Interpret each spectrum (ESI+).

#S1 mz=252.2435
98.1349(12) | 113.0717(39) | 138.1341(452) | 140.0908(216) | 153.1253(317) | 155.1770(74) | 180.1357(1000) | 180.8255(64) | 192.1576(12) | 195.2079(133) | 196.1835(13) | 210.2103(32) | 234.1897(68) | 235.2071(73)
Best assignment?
Composition C15H30N3+; not identified further. This scan alone may not settle the call. Some main peaks are unassigned, so the spectrum may be mixed. Eluted at 13.1 min.

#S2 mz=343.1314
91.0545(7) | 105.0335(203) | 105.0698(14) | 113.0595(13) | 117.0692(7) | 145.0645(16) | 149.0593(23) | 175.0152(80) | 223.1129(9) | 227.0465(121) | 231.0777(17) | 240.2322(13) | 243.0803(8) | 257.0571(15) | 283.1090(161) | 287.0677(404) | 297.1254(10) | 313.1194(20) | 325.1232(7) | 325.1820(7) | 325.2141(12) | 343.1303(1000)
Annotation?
Precursor loses C4H8 to 287.0677, C2H4O2 to 283.1090. Ranked ion formulas (unconfirmed): C16H24O6P+ (score 0.50, explains 87%); C21H20NaO3+ (score 0.09, explains 92%). Eluted at 13.1 min.

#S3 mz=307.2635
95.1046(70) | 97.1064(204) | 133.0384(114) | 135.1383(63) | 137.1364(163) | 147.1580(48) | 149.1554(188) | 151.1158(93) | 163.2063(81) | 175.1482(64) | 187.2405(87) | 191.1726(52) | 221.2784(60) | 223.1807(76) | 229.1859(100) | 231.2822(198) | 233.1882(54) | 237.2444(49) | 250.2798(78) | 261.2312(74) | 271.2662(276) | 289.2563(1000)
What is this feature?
Best ion formula, uncertain: C20H35O2+. Eluted at 13.2 min.

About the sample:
Organism or sample type: Homo sapiens
MS platform: LTQ Orbitrap Velos
Run details: treatment: mock infection; material: primary human airway epithelial cells; extract: MPLEx chloroform/methanol, organic phase; method: lipidomics, positive mode, LTQ Orbitrap Velos, HSS T3 column; time: 36 h
Study: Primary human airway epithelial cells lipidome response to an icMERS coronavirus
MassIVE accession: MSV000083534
